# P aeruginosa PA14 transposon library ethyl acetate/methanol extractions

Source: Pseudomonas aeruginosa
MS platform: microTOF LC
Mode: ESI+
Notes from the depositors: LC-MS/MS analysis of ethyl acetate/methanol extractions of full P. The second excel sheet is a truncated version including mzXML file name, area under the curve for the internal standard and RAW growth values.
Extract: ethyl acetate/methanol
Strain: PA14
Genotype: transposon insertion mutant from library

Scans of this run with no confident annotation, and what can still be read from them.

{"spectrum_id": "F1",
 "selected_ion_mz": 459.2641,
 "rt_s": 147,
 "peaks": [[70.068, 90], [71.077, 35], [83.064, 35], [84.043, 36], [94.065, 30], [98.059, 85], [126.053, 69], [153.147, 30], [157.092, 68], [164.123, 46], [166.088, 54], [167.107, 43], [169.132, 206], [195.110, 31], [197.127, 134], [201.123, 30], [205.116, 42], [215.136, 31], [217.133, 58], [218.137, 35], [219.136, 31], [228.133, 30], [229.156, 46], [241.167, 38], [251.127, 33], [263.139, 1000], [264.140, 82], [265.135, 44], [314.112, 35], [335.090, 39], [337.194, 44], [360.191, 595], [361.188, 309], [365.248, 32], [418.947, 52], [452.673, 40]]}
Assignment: Likely formula C24H34N4O5 ([M+H]+, ion C24H35N4O5+). This scan alone may not settle the call. Confidence 0.70.
Annotated peaks: 98.059 C5H8NO+; 167.107 C10H15O2+; 169.132 C9H17N2O+; 205.116 C8H17N2O4+; 217.133 C13H17N2O+; 263.139 C14H19N2O3+; 265.135 C17H17N2O+; 337.194 C21H25N2O2+; 360.191 C19H26N3O4+ (loss of C5H9NO)

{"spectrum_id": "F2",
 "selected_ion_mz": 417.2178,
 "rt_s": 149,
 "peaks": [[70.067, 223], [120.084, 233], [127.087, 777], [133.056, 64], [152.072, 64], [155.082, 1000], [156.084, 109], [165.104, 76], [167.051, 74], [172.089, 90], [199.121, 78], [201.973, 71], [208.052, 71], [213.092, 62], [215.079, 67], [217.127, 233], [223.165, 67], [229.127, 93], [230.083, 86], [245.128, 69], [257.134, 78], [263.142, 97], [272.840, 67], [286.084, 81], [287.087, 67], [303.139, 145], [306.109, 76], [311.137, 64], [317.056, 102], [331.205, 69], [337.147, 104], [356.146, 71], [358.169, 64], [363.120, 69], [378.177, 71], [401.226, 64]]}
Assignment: Likely formula C21H28N4O5 ([M+H]+, ion C21H29N4O5+). Likely class: Polypeptides. This scan alone may not settle the call. Confidence 0.87.
Annotated peaks: 70.067 C4H8N+; 127.087 C6H11N2O+; 152.072 C8H10NO2+; 155.082 C7H11N2O2+; 213.092 C14H13O2+; 217.127 C8H17N4O3+; 223.165 C9H23N2O4+; 230.083 C13H12NO3+; 245.128 C14H17N2O2+; 286.084 C14H12N3O4+; 331.205 C19H27N2O3+ (loss of C2H2N2O2); 356.146 C20H22NO5+ (loss of CH7N3)
Structure candidates for C21H28N4O5 [M+H]+, most likely first: NCC(=O)N1CCCC1C(=O)NC(Cc1ccccc1)C(=O)N1CCCC1C(=O)O (in silico): 12%; not listed: 88%

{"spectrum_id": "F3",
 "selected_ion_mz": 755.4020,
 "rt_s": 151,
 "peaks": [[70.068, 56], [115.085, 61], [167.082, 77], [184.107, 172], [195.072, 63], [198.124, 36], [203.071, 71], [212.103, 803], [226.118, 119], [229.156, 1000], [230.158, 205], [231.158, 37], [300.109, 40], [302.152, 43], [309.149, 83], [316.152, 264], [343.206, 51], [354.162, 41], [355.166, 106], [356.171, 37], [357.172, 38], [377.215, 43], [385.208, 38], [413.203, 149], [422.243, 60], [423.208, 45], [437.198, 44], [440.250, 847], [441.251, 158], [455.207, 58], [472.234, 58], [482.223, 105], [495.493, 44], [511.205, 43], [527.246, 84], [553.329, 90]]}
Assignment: Likely formula C33H54N8O12 ([M+H]+, ion C33H55N8O12+). This scan alone may not settle the call. Confidence 0.82.
Annotated peaks: 167.082 C8H11N2O2+; 212.103 C9H14N3O3+; 226.118 C10H16N3O3+

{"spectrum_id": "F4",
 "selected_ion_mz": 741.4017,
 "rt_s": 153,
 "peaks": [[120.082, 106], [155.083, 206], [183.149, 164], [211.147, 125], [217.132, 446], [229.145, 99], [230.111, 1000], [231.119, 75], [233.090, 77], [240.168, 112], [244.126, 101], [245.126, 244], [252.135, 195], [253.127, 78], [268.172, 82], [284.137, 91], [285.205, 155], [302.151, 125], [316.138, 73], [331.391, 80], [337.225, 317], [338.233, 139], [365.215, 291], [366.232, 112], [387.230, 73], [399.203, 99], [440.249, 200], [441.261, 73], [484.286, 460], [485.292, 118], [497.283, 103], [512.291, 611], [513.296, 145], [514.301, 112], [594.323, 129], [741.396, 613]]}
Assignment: Likely formula C36H52N8O9 ([M+H]+, ion C36H53N8O9+). This scan alone may not settle the call. Confidence 0.78.
Annotated peaks: 120.082 C8H10N+; 155.083 C7H11N2O2+; 183.149 C10H19N2O+; 211.147 C16H19+; 244.126 C5H18N5O6+; 252.135 C12H18N3O3+; 741.396 precursor
Structure candidates for C36H52N8O9 [M+H]+, most likely first: CCC(C)C(NC(=O)C1CCCN1C(=O)CNC(=O)C1CCCN1C(=O)C(N)Cc1ccccc1)C(=O)N1CCCC1C(=O)NC(CC(N)=O)C(=O)O: 25%; not listed: 75%

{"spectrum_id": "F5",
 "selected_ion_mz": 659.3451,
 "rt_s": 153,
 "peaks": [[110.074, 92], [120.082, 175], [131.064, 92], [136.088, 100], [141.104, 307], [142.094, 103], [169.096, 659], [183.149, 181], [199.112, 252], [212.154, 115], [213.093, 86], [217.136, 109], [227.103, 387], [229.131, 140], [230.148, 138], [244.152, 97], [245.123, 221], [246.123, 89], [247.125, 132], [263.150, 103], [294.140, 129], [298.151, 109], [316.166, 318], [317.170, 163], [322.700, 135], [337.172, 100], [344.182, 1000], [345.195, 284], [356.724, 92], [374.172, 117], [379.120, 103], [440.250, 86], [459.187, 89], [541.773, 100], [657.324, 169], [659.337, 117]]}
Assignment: Likely formula C32H46N6O9 ([M+H]+, ion C32H47N6O9+). Likely class: Carboxylic acids and derivatives. This scan alone may not settle the call. Confidence 0.91.
Annotated peaks: 120.082 C8H10N+; 183.149 C10H19N2O+; 199.112 C14H15O+; 217.136 C13H17N2O+; 230.148 C10H20N3O3+; 244.152 C12H22NO4+; 246.123 C13H16N3O2+; 247.125 C17H15N2+; 294.140 C9H20N5O6+; 659.337 precursor
Structure candidates for C32H46N6O9 [M+H]+, most likely first: CC(N)C(=O)N1CCCC1C(=O)NC(Cc1ccccc1)C(=O)N1CCCC1C(=O)NC(CCC(=O)O)C(=O)NC(C(=O)O)C(C)C (in silico): 20%; not listed: 80%

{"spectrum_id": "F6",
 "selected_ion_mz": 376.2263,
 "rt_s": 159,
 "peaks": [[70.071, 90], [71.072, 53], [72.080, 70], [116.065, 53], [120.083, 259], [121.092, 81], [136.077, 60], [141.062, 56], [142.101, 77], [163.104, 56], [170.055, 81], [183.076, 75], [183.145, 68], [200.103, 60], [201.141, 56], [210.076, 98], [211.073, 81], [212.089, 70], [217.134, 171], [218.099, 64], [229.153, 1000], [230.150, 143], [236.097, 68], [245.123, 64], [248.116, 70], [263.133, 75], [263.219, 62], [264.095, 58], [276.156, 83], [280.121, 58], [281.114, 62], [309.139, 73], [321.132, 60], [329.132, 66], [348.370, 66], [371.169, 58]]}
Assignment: Best ion formula, uncertain: C20H30N3O4+. Confidence 0.58.
Annotated peaks: 72.080 C4H10N+; 136.077 C8H10NO+; 170.055 C6H8N3O3+; 183.076 C8H11N2O3+; 200.103 C8H14N3O3+; 201.141 C13H17N2+; 210.076 C10H12NO4+; 211.073 C9H11N2O4+; 217.134 C13H17N2O+; 229.153 C11H21N2O3+; 230.150 C10H20N3O3+; 264.095 C12H14N3O4+
Structure candidates for C20H29N3O4 [M+H]+, most likely first: Phe-Pro-Ile, CCC(C)C(NC(=O)C1CCCN1C(=O)C(N)Cc1ccccc1)C(=O)O: 36%; CC(C)C(NC(=O)C1CCN(C(=O)C(N)Cc2ccccc2)CC1)C(=O)O: 11%; not listed: 53%

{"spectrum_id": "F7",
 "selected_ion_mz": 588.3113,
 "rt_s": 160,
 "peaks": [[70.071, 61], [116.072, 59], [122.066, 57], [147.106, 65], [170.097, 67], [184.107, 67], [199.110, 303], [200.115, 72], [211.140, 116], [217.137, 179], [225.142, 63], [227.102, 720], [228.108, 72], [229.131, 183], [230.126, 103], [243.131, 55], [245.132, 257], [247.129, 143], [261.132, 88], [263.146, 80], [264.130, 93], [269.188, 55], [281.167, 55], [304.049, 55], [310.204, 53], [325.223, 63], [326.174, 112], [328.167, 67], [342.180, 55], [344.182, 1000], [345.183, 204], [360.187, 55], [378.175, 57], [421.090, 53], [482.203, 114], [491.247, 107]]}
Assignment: Likely formula C29H41N5O8 ([M+H]+, ion C29H42N5O8+). This scan alone may not settle the call. Confidence 0.70.
Annotated peaks: 116.072 C5H10NO2+; 170.097 C12H12N+; 184.107 C8H14N3O2+; 211.140 C6H19N4O4+; 227.102 C10H15N2O4+; 230.126 C8H16N5O3+; 245.132 C19H17+; 247.129 C10H19N2O5+; 263.146 C12H23O6+; 264.130 C8H18N5O5+; 328.167 C18H22N3O3+; 360.187 C14H26N5O6+; 491.247 C24H35N4O7+ (loss of C5H7NO)

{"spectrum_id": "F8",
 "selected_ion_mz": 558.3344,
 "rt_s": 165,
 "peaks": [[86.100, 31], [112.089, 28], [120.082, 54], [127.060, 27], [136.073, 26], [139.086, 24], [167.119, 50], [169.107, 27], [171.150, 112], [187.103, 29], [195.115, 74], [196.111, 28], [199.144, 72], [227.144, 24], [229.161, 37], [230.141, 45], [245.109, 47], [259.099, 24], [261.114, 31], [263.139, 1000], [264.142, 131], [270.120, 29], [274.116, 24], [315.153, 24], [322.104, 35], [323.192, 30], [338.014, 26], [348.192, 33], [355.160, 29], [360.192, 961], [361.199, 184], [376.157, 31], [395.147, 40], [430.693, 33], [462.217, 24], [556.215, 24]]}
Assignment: [M+H]+ of C29H43N5O6; probably CC(C)C(N)C(=O)NC(C(=O)N1CCCC1C(=O)N1CCCC1C(=O)NC(Cc1ccccc1)C(=O)O)C(C)C or a near isomer. Likely class: Polypeptides. Confidence 0.75.
Annotated peaks: 120.082 C8H10N+; 167.119 C9H15N2O+; 171.150 C9H19N2O+; 195.115 C15H15+; 199.144 C10H19N2O2+; 230.141 C12H16N5+; 245.109 C17H13N2+; 263.139 C14H19N2O3+; 361.199 C21H29O5+
Structure candidates for C29H43N5O6 [M+H]+, most likely first: CC(C)C(N)C(=O)NC(C(=O)N1CCCC1C(=O)N1CCCC1C(=O)NC(Cc1ccccc1)C(=O)O)C(C)C: 75%; not listed: 25%

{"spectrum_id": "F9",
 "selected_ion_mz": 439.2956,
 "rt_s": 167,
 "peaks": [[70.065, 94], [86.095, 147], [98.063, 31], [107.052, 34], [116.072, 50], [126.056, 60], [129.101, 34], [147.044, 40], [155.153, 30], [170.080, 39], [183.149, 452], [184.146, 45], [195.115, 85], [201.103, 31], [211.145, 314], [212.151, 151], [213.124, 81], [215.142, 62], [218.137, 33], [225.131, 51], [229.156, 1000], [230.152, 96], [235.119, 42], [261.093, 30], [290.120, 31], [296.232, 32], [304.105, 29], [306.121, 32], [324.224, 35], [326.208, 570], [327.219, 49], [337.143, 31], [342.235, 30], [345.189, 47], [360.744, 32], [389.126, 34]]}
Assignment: Likely formula C22H38N4O5 ([M+H]+, ion C22H39N4O5+). Likely class: Polypeptides. This scan alone may not settle the call. Confidence 0.86.
Annotated peaks: 70.065 C4H8N+; 86.095 C5H12N+; 116.072 C5H10NO2+; 126.056 C6H8NO2+; 147.044 C9H7O2+; 183.149 C10H19N2O+; 195.115 C15H15+; 211.145 C11H19N2O2+; 213.124 C10H17N2O3+; 229.156 C11H21N2O3+; 235.119 C11H15N4O2+

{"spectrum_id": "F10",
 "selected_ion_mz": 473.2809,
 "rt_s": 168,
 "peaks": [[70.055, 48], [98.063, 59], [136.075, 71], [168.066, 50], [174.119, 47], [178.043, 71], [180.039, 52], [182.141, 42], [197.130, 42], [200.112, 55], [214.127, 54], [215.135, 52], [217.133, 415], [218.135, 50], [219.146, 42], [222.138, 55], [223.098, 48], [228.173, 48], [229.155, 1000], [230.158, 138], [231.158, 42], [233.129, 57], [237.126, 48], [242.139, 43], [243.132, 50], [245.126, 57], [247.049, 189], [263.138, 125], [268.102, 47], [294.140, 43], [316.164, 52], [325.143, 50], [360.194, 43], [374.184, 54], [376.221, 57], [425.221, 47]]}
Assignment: Likely formula C25H36N4O5 ([M+H]+, ion C25H37N4O5+). Likely class: Polypeptides. This scan alone may not settle the call. Confidence 0.82.
Annotated peaks: 136.075 C8H10NO+; 168.066 C8H10NO3+; 180.039 C7H6N3O3+; 197.130 C10H17N2O2+; 217.133 C13H17N2O+; 219.146 C8H19N4O3+; 229.155 C11H21N2O3+; 233.129 C13H17N2O2+; 237.126 C17H17O+; 242.139 C12H20NO4+; 243.132 C11H19N2O4+; 263.138 C14H19N2O3+; 316.164 C17H22N3O3+; 325.143 C20H21O4+; 374.184 C23H24N3O2+ (loss of C2H13NO3); 376.221 C20H30N3O4+ (loss of C5H7NO); 425.221 C23H29N4O4+ (loss of C2H8O)
Structure candidates for C25H36N4O5 [M+H]+, most likely first: CCC(C)C(NC(=O)C1CCCN1C(=O)C(Cc1ccccc1)NC(=O)C1CCCN1)C(=O)O (in silico): 15%; CC(C)CC(NC(=O)C1CCCN1C(=O)C(Cc1ccccc1)NC(=O)C1CCCN1)C(=O)O (in silico): 3%; not listed: 82%

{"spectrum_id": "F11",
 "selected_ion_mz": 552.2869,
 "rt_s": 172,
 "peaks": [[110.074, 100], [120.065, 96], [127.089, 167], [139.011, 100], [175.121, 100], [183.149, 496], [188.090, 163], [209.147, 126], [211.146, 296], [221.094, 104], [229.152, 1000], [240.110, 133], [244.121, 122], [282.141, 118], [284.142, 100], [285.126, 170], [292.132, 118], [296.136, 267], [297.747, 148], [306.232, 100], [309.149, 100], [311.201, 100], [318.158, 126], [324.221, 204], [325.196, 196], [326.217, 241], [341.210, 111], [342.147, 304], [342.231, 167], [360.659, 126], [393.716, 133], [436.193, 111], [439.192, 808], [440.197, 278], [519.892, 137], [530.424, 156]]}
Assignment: [M+Na]+ of C27H39N5O6; a weak lead is CCC(C)C(NC(=O)C1CCCN1C(=O)CNC(=O)C1CCCN1C(=O)C(N)Cc1ccccc1)C(=O)O or something close to it. This ion alone may not settle the call. Confidence 0.50.
Annotated peaks: 120.065 C4H10NO3+; 139.011 C3H4N2NaO3+; 183.149 C10H19N2O+; 229.152 C9H22N2NaO3+; 436.193 C21H27N5NaO4+; 439.192 C21H28N4NaO5+

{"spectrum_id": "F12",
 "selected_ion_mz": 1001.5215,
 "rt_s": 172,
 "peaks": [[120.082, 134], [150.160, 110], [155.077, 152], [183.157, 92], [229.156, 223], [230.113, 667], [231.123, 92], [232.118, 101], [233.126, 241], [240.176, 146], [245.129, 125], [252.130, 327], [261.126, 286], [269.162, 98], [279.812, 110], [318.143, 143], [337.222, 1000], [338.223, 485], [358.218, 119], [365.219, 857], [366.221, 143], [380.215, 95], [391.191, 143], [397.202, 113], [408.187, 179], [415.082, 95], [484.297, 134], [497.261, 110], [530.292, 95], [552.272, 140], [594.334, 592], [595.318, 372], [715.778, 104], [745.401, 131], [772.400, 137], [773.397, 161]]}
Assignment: Best ion formula, uncertain: C50H69N10O12+. This scan alone may not settle the call. Confidence 0.78.
Annotated peaks: 120.082 C8H10N+
Structure candidates for C50H68N10O12 [M+H]+, most likely first: CCC(C)C(NC(=O)C1CCCN1C(=O)CNC(=O)C1CCCN1C(=O)C(Cc1ccccc1)NC(=O)C1CCCN1C(=O)C(N)Cc1ccc(O)cc1)C(=O)N1CCCC1C(=O)NC(CC(N)=O)C(=O)O: 22%; not listed: 78%

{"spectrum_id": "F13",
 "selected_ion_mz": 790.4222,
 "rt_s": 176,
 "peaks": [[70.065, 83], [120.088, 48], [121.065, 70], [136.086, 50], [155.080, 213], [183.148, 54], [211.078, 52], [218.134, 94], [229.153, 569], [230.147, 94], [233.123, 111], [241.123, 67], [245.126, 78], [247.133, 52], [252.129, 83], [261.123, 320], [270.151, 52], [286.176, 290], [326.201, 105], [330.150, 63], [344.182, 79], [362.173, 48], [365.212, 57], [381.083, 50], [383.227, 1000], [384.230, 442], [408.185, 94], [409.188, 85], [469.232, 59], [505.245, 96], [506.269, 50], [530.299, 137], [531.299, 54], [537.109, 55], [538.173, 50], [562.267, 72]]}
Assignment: [M+H]+ of C41H55N7O9; a weak lead is CCC(C)C(NC(=O)C1CCCN1C(=O)CNC(=O)C1CCCN1C(=O)C(Cc1ccccc1)NC(=O)C1CCCN1C(=O)C(N)Cc1ccc(O)cc1)C(=O)O or something close to it. Confidence 0.65.
Annotated peaks: 70.065 C4H8N+; 121.065 C8H9O+; 136.086 C7H10N3+; 183.148 C10H19N2O+; 229.153 C11H21N2O3+; 230.147 C10H20N3O3+; 233.123 C8H17N4O4+; 247.133 C15H19O3+; 252.129 C7H18N5O5+; 261.123 C14H17N2O3+; 538.173 C24H24N7O8+
Structure candidates for C41H55N7O9 [M+H]+, most likely first: CCC(C)C(NC(=O)C1CCCN1C(=O)CNC(=O)C1CCCN1C(=O)C(Cc1ccccc1)NC(=O)C1CCCN1C(=O)C(N)Cc1ccc(O)cc1)C(=O)O: 65%; not listed: 35%

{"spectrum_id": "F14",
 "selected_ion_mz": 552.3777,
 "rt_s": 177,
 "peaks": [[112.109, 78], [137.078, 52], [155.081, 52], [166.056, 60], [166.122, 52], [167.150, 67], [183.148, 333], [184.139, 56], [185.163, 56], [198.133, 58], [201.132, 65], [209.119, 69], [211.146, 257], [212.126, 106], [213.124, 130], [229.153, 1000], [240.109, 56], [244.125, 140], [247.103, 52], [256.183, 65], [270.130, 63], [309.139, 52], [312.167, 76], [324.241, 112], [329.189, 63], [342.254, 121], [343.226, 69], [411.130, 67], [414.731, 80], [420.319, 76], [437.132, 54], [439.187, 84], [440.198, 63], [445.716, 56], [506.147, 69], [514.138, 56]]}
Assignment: Best ion formula, uncertain: C28H50N5O6+. This scan alone may not settle the call. Confidence 0.71.
Annotated peaks: 155.081 C7H11N2O2+; 166.122 C10H16NO+; 183.148 C10H19N2O+; 198.133 C8H16N5O+; 213.124 C10H17N2O3+; 229.153 C11H21N2O3+; 240.109 C9H14N5O3+; 244.125 C5H18N5O6+; 247.103 C8H15N4O5+; 256.183 C16H22N3+; 270.130 C20H16N+; 312.167 C13H22N5O4+; 342.254 C21H32N3O+
Structure candidates for C28H49N5O6 [M+H]+, most likely first: CCC(C)C(N)C(=O)N1CCCC1C(=O)NC(C(=O)N1CCCC1C(=O)NC(C(=O)O)C(C)CC)C(C)CC (in silico): 10%; not listed: 90%

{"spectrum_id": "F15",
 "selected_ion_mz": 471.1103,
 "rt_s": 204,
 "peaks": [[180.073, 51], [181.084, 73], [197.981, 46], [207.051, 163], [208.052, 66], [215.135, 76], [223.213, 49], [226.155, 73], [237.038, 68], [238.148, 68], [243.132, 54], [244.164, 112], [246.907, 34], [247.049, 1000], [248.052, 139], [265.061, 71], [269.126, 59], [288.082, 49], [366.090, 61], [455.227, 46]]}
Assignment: Best ion formula, uncertain: C26H16N4NaO4+. This scan alone may not settle the call. Confidence 0.82.
